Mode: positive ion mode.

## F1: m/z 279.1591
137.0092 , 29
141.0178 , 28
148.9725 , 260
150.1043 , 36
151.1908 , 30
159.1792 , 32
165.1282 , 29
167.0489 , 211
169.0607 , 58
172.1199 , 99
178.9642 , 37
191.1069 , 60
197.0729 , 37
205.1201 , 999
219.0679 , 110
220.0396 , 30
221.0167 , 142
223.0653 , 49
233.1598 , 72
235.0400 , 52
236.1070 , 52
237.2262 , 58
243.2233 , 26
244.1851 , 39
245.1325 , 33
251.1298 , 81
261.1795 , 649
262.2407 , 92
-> The ion is C16H23O4+. This scan alone may not settle the call. Much of the strong signal is not assigned to this ion. RT 5291 s.

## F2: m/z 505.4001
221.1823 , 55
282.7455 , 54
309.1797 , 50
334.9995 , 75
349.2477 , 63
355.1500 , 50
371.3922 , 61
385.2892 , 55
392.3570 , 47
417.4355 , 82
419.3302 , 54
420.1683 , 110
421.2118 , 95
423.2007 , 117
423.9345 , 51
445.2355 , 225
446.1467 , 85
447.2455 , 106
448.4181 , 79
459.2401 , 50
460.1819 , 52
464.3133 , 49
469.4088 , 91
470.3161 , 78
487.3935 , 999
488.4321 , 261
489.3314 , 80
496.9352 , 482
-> Ion formula probably C30H53N2O4+. This scan alone may not settle the call. RT 5294 s.

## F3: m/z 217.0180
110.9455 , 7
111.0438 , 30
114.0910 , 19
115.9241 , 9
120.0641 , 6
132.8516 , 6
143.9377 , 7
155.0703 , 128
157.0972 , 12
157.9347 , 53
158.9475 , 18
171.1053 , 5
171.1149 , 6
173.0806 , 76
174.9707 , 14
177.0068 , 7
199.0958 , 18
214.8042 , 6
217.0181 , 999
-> Losses from the precursor: C3H6 to 174.9707. By mass alone: 111.0438 C6H7O2+. RT 5294 s.

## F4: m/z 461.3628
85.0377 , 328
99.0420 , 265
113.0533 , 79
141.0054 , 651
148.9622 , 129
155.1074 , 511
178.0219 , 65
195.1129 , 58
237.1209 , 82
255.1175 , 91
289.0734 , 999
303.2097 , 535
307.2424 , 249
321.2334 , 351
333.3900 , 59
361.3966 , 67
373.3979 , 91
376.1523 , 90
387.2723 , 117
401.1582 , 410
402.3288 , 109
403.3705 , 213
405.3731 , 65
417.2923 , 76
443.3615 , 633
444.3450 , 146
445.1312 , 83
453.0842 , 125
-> Ion formula probably C29H49O4+. This scan alone may not settle the call. Much of the strong signal is not assigned to this ion. RT 5297 s.

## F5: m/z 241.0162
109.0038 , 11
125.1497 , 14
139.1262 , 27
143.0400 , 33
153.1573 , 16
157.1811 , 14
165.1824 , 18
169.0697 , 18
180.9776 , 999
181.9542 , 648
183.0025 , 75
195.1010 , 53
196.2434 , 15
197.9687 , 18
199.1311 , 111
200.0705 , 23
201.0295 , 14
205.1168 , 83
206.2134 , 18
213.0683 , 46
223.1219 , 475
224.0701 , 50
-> Likely inorganic or metal-containing ion. This scan alone may not settle the call. RT 5298 s.

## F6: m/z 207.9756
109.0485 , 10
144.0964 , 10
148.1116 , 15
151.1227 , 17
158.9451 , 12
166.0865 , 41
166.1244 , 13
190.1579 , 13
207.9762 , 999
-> Unknown. RT 5306 s.

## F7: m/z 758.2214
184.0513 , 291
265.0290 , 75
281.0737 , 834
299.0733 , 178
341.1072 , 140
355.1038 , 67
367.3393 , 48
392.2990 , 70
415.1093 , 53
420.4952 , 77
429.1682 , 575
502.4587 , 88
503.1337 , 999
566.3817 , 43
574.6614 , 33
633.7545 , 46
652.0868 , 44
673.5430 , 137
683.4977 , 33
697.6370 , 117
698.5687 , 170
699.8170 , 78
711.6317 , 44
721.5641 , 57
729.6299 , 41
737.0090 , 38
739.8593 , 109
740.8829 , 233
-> Likely siloxane background ion. This scan alone may not settle the call. RT 5309 s.

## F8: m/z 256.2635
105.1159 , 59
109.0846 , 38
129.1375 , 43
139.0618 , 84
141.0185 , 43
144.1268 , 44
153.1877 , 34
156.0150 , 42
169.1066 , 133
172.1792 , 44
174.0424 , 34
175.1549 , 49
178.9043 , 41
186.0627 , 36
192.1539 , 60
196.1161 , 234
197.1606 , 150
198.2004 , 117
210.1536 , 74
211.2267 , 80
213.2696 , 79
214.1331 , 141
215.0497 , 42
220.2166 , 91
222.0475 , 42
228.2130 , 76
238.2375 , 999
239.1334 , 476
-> Ion formula probably C16H34NO+. RT 5314 s.

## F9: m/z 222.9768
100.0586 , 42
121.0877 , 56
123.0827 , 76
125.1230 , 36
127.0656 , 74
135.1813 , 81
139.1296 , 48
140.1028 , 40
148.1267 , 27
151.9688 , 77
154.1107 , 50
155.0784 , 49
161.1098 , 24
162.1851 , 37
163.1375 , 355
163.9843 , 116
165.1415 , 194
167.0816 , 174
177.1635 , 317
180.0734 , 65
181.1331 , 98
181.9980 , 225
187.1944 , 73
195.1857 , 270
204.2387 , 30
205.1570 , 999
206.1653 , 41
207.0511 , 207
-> Likely inorganic or metal-containing ion. This scan alone may not settle the call. RT 5318 s.

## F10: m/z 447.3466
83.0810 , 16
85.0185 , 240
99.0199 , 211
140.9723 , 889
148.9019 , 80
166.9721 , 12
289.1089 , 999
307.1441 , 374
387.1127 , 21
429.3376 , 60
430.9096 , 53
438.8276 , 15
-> Ion formula probably C28H47O4+. This scan alone may not settle the call. Much of the strong signal is not assigned to this ion. RT 5320 s.

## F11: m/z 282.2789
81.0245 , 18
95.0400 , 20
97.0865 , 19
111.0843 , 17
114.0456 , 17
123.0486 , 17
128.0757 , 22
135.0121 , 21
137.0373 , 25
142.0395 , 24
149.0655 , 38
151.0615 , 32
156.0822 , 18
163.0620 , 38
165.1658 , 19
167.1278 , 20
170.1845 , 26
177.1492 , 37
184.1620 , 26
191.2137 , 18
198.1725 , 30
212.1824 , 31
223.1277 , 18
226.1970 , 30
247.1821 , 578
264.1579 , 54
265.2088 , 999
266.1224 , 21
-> Ion formula probably C18H36NO+. Much of the strong signal is not assigned to this ion. RT 5321 s.

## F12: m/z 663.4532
439.2034 , 124 C26H32O4P+
495.2655 , 999 C30H40O4P+ loss of C12H24
551.3286 , 692 C34H48O4P+ loss of C8H16
607.3915 , 197 C38H56O4P+ loss of C4H8
663.4555 , 20 C42H64O4P+ (precursor)
-> [M+H]+ of C42H63O4P; best candidate, uncertain: Tris(2,4-di-tert-butylphenyl)phosphate, CC(C)(C)c1ccc(OP(=O)(Oc2ccc(C(C)(C)C)cc2C(C)(C)C)Oc2ccc(C(C)(C)C)cc2C(C)(C)C)c(C(C)(C)C)c1. RT 5321 s.
Ranked candidates for C42H63O4P [M+H]+: 54% Tris(2,4-di-tert-butylphenyl)phosphate, CC(C)(C)c1ccc(OP(=O)(Oc2ccc(C(C)(C)C)cc2C(C)(C)C)Oc2ccc(C(C)(C)C)cc2C(C)(C)C)c(C(C)(C)C)c1; 4% tris(3,5-ditert-butylphenyl) phosphate, CC(C)(C)c1cc(OP(=O)(Oc2cc(C(C)(C)C)cc(C(C)(C)C)c2)Oc2cc(C(C)(C)C)cc(C(C)(C)C)c2)cc(C(C)(C)C)c1; 42% other

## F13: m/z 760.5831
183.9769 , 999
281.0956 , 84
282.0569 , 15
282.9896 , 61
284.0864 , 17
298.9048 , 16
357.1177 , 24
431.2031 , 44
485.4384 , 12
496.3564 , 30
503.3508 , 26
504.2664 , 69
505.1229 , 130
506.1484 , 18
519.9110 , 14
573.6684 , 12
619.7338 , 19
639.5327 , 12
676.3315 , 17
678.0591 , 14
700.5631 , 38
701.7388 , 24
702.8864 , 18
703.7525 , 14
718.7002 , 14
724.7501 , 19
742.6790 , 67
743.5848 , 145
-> A weak lead: PC 34:1, C42H82NO8P, [M+H]+. RT 5325 s.

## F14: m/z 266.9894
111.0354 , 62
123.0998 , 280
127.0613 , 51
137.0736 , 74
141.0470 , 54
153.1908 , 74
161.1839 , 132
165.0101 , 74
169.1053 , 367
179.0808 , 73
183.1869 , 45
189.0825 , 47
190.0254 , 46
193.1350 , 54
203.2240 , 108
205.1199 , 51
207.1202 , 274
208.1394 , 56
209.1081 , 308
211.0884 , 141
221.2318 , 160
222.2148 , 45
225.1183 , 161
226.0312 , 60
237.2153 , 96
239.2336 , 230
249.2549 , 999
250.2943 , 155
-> Likely inorganic or metal-containing ion. This scan alone may not settle the call. RT 5329 s.

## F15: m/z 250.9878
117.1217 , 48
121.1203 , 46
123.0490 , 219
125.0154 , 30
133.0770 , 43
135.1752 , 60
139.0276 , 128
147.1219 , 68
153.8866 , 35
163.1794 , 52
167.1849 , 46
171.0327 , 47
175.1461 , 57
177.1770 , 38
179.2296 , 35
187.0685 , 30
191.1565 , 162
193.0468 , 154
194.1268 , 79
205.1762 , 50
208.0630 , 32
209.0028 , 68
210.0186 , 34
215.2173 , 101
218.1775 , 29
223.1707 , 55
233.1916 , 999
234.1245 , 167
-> Likely inorganic or metal-containing ion. This scan alone may not settle the call. RT 5331 s.

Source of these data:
Organism or sample type: Homo sapiens
Instrument: LTQ Orbitrap Velos
Study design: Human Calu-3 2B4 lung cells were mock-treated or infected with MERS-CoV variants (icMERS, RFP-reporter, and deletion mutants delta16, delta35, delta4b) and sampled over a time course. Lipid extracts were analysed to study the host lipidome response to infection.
Time: 0 hours
Method: lipidomics, positive mode
Treatment: MERS-CoV delta4b mutant infection
Material: Calu-3 2B4 cells
Title: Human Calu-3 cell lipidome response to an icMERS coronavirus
